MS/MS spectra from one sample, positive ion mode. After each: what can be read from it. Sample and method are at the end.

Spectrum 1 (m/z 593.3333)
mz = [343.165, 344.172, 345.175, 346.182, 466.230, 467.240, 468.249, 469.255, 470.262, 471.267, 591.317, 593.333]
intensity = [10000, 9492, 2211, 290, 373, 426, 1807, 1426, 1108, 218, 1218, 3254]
annotation = ["C24H23O2+", "C22H22N3O+", "", "", "", "C28H35O6+", "", "C28H37O6+", "", "", "", "precursor"]
-> Ion C33H45N4O6+, likely [M+H]+ of C33H44N4O6; structure open. Class: Tetrapyrroles and derivatives. It comes off at 4.1 min.
Possible structures for C33H44N4O6 [M+H]+ (probability): CCC1=C(C)C(=O)NC1CC1=NC(=Cc2[nH]c(CC3NC(=O)C(CC)C3C)c(C)c2CCC(=O)O)C(CCC(=O)O)=C1C (in silico), p=0.12; CCC=C(C)C(Cc1[nH]c(C=C2N=C(CC3NC(=O)C(C)=C3CC)C(C)=C2CCC(=O)O)c(CCC(=O)O)c1C)NC=O, p=0.04; not listed, p=0.84

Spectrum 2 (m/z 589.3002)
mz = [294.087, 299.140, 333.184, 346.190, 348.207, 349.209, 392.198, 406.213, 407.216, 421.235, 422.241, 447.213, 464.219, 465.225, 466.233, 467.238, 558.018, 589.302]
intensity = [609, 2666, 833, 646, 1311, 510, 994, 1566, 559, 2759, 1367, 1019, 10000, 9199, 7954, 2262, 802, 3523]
annotation = ["", "C22H19O+", "C23H25O2+", "C22H24N3O+", "C24H28O2+•", "", "C28H26NO+", "C29H28NO+", "", "", "", "C28H31O5+", "C31H30NO3+", "C28H33O6+", "", "", "", "precursor"]
-> Ion C33H41N4O6+, likely [M+H]+ of C33H40N4O6; structure open. Class: Tetrapyrroles and derivatives. It comes off at 4.6 min.
Possible structures for C33H40N4O6 [M+H]+ (probability): CC=C1C(=CC2=NC(=Cc3[nH]c(CC4NC(=O)C(CC)=C4C)c(C)c3CCC(=O)O)C(CCC(=O)O)=C2C)NC(=O)C1C (in silico), p=0.13; not listed, p=0.87

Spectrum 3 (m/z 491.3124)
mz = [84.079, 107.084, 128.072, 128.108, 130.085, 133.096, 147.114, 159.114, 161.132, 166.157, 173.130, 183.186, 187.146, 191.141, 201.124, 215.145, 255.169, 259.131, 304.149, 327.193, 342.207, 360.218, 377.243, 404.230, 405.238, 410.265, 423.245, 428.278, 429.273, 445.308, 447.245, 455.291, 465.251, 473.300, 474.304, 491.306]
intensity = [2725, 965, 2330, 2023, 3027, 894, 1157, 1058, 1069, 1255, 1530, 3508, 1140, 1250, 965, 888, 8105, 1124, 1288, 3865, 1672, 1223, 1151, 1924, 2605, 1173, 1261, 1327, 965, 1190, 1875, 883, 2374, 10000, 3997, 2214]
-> Tentative formulas, best first: C27H43N2O6+ (77% of fragment height). Top candidate: [M+H]+ of C27H42N2O6. If C27H43N2O6+: assigned ions: 473.300 C27H41N2O5+, 447.245 C24H35N2O6+, 429.273 C25H37N2O4+, 428.278 C26H38NO4+, 423.245 C22H35N2O6+, 410.265 C26H36NO3+, 377.243 C26H33O2+, 327.193 C21H27O3+, 259.131 C16H19O3+, 255.169 C13H23N2O3+, 201.124 C14H17O+, 191.141 C13H19O+, 187.146 C14H19+, 173.130 C13H17+, 166.157 C11H20N+, 161.132 C12H17+, 159.114 C12H15+, 133.096 C5H13N2O2+, 130.085 C6H12NO2+, 107.084 C8H11+, 84.079 C5H10N+. Neutral losses: H2O to 473.300, C5H8 to 423.245. It comes off at 4.9 min.

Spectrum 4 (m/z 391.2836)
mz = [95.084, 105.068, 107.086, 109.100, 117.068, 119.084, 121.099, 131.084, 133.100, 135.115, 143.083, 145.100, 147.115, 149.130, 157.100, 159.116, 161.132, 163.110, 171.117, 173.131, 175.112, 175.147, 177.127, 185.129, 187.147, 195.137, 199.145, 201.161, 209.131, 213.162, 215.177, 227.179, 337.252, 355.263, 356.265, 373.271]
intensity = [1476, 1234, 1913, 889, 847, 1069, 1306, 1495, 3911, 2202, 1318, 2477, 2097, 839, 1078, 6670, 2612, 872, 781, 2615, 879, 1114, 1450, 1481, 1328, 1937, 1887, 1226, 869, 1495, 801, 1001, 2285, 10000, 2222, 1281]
annotation = ["C7H11+", "C8H9+", "C8H11+", "C8H13+", "", "C9H11+", "", "C10H11+", "C10H13+", "C10H15+", "", "C11H13+", "C11H15+", "C11H17+", "C12H13+", "C12H15+", "C12H17+", "C11H15O+", "", "C13H17+", "", "C13H19+", "C12H17O+", "C14H17+", "C14H19+", "C12H19O2+", "C15H19+", "C15H21+", "C16H17+", "C16H21+", "C16H23+", "", "", "", "", "C24H37O3+ (H2O lost)"]
-> Ion C24H39O4+, likely [M+H]+ of C24H38O4; structure open. Class: Steroids and steroid derivatives. It comes off at 4.9 min.
Possible structures for C24H38O4 [M+H]+ (probability): CC(CCC(=O)O)C1CCC2C3CC(=O)C4CC(O)CCC4(C)C3CCC12C, p=0.09; 3beta,7beta-Dihydroxychol-5-en-24-oic Acid, CC(CCC(=O)O)C1CCC2C3C(O)C=C4CC(O)CCC4(C)C3CCC12C, p=0.05; not listed, p=0.86

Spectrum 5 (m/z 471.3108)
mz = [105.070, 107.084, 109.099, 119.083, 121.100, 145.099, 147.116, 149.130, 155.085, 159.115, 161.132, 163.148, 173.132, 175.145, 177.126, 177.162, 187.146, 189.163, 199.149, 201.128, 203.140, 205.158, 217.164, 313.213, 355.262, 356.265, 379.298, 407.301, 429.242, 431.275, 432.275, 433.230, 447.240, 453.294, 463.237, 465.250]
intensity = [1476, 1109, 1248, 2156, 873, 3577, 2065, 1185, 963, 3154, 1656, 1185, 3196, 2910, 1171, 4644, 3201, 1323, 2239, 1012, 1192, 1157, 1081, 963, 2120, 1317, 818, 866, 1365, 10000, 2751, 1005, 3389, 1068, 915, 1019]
annotation = ["C8H9+", "C8H11+", "", "", "C9H13+", "C11H13+", "C11H15+", "", "C12H11+", "C12H15+", "C12H17+", "", "", "C13H19+", "C12H17O+", "C13H21+", "C14H19+", "C14H21+", "", "", "C14H19O+", "C14H21O+", "", "C21H29O2+", "C24H35O2+", "", "C27H39O+ (C2H4O4 lost)", "", "", "C26H39O5+ (C3H4 lost)", "", "", "", "C29H41O4+ (H2O lost)", "", ""]
-> Best ion formula, uncertain: C29H43O5+. It comes off at 4.9 min.

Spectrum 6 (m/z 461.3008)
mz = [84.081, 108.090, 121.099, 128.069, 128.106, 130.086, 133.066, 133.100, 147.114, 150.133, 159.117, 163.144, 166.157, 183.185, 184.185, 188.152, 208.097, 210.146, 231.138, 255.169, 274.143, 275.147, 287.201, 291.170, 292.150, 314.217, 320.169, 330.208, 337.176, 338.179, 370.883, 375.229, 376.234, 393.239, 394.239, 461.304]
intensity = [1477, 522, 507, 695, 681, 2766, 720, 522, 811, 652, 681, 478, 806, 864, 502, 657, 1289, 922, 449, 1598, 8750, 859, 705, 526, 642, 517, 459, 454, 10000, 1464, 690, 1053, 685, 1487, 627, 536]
annotation = ["C5H10N+", "", "", "C6H10NO2+", "C7H14NO+", "C6H12NO2+", "", "C10H13+", "C11H15+", "", "C12H15+", "", "C11H20N+", "C11H23N2+", "", "", "C14H12N2+•", "C12H20NO2+", "C15H19O2+", "C13H23N2O3+", "C16H20NO3+", "", "", "", "C16H22NO4+", "", "", "", "", "", "", "", "", "", "", ""]
-> Ion C26H41N2O5+, likely [M+H]+ of C26H40N2O5; structure open. A better scan would help confirm this. It comes off at 4.9 min.

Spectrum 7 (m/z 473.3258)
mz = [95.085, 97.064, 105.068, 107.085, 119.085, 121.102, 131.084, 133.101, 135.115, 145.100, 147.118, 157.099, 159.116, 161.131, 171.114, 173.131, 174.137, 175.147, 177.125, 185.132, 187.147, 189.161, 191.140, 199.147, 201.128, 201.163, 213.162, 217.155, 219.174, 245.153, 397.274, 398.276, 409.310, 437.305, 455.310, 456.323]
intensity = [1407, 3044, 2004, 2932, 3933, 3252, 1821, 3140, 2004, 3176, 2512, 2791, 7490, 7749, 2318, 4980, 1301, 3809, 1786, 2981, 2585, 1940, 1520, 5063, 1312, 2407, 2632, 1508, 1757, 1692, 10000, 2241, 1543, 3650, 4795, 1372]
annotation = ["C7H11+", "C6H9O+", "C8H9+", "C8H11+", "C9H11+", "", "C10H11+", "C10H13+", "C10H15+", "C11H13+", "", "C12H13+", "C12H15+", "C12H17+", "C13H15+", "C13H17+", "", "C13H19+", "C12H17O+", "C14H17+", "C14H19+", "C14H21+", "C13H19O+", "C15H19+", "", "C15H21+", "C16H21+", "", "C15H23O+", "", "", "", "", "", "C29H43O4+ (H2O lost)", "C29H44O4+•"]
-> Composition C29H45O5+; not identified further. It comes off at 5.0 min.

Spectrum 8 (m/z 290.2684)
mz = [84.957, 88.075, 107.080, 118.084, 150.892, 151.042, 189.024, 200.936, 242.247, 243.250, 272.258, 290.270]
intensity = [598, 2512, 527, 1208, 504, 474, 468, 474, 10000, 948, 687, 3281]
annotation = ["", "C4H10NO+", "", "", "", "", "", "", "C15H32NO+ (CH4O2 lost)", "", "", ""]
-> Best ion formula, uncertain: C16H36NO3+. It comes off at 5.3 min.
Possible structures for C16H36NO3 [M]+ (probability): dodecyl-hydroxy-bis(2-hydroxyethyl)azanium, CCCCCCCCCCCC[N+](O)(CCO)CCO, p=0.43; not listed, p=0.57

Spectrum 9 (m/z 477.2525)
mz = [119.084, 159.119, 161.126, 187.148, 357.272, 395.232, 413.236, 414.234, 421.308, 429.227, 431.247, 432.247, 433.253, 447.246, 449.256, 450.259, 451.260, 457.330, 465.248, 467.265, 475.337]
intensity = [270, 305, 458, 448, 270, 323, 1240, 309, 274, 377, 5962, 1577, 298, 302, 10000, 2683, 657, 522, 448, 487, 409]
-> Tentative formulas, best first: C24H37N4O4S+ (57% of fragment height); C25H38N2O5P+ (59% of fragment height). Neutral losses: CO to 449.256, CH2O2 + H2O to 413.236. It comes off at 5.4 min.

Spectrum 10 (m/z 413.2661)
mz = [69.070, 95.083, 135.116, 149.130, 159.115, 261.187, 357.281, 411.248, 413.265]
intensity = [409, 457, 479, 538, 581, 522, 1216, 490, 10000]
annotation = ["C5H9+", "", "C10H15+", "", "C12H15+", "", "", "", "precursor"]
-> Composition C24H38NaO4+; not identified further. Class: Steroids and steroid derivatives. This ion alone may not settle the call. It comes off at 5.4 min.

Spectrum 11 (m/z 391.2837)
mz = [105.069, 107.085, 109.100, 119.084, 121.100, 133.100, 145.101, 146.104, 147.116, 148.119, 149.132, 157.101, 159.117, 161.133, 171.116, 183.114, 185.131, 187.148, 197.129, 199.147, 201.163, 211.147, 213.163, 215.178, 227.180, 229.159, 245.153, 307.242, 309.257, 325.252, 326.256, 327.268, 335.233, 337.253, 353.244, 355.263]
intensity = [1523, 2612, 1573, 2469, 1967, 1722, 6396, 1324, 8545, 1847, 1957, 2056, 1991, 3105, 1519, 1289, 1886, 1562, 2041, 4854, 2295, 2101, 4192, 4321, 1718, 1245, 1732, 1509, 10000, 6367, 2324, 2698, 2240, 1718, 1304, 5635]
annotation = ["C8H9+", "C8H11+", "C8H13+", "C9H11+", "C9H13+", "C10H13+", "C11H13+", "", "C11H15+", "", "C11H17+", "C12H13+", "", "", "C13H15+", "C14H15+", "C14H17+", "C14H19+", "", "C15H19+", "C15H21+", "C16H19+", "C16H21+", "C16H23+", "", "", "C16H21O2+", "", "C23H33+ (CH6O4 lost)", "C23H33O+ (CH6O3 lost)", "", "", "", "", "", ""]
-> [M+H]+ of C24H38O4; best candidate, uncertain: 12-Ketolithocholic acid, CC(CCC(=O)O)C1CCC2C3CCC4CC(O)CCC4(C)C3CC(=O)C12C. Class: Steroids and steroid derivatives. It comes off at 5.7 min.
Possible structures for C24H38O4 [M+H]+ (probability): 12-Ketolithocholic acid, CC(CCC(=O)O)C1CCC2C3CCC4CC(O)CCC4(C)C3CC(=O)C12C, p=0.51; 7beta-Hydroxy-12-oxo-5beta-cholan-24-oic Acid, CC(CCC(=O)O)C1CCC2C3C(O)CC4CCCCC4(C)C3CC(=O)C12C, p=0.04; not listed, p=0.45

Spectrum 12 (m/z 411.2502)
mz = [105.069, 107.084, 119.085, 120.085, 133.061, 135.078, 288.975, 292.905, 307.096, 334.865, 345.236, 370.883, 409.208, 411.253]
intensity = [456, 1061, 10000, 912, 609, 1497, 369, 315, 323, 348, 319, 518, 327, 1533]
annotation = ["C8H9+", "C8H11+", "C9H11+", "", "C7H10NaO+", "C9H11O+", "", "", "", "", "", "", "", ""]
-> [M+Na]+ of C24H36O4; best candidate, uncertain: 3,12-Diketocholanic acid, CC(CCC(=O)O)C1CCC2C3CCC4CC(=O)CCC4(C)C3CC(=O)C12C. Class: Steroids and steroid derivatives. This ion alone may not settle the call. It comes off at 5.8 min.

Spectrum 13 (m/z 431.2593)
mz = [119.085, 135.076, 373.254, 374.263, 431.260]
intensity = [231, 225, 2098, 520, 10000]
annotation = ["C9H11+", "C7H12NaO+", "", "", "precursor"]
-> Ion C20H40NaO8+, likely [M+Na]+ of C20H40O8; structure open. A better scan would help confirm this. It comes off at 5.8 min.
Possible structures for C20H40O8 [M+Na]+ (probability): CCCCCCCCOCCOCCOCCOCCOCCOCC(=O)O, p=0.37; not listed, p=0.63

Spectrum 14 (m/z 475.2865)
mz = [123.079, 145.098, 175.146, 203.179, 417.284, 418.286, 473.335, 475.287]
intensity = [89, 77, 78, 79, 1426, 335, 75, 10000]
annotation = ["C8H11O+", "", "C13H19+", "C15H23+", "C22H41O7+ (H3NaO2 lost)", "", "", "precursor"]
-> Ion C22H44NaO9+, likely [M+Na]+ of C22H44O9; structure open. A better scan would help confirm this. It comes off at 5.8 min.
Possible structures for C22H44O9 [M+Na]+ (probability): CCCCCCCCOCCOCCOCCOCCOCCOCCOCC(=O)O, p=0.33; not listed, p=0.67

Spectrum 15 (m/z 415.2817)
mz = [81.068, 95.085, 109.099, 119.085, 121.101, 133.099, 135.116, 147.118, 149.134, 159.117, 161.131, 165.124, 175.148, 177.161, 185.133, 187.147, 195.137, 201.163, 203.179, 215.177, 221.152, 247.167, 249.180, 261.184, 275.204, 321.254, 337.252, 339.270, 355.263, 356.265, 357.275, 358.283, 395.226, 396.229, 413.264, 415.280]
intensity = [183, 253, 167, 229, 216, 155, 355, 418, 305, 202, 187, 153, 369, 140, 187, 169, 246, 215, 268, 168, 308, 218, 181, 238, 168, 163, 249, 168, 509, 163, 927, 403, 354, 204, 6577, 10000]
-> Composition C24H40NaO4+; not identified further. It comes off at 6.0 min.

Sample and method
Organism: Mus musculus
MS platform: maXis
Preparation in this study: Samples extracted in 1:1 methanol/water with sulfamethazine, homogenized, dried and resuspended with sulfadimethoxine; C18 reversed-phase UHPLC-MS/MS on a Q-Exactive.
Genotype: TH-Cre
Treatment: control virus (no DREADD) with C21
Time: day 5 of C21
Material: feces
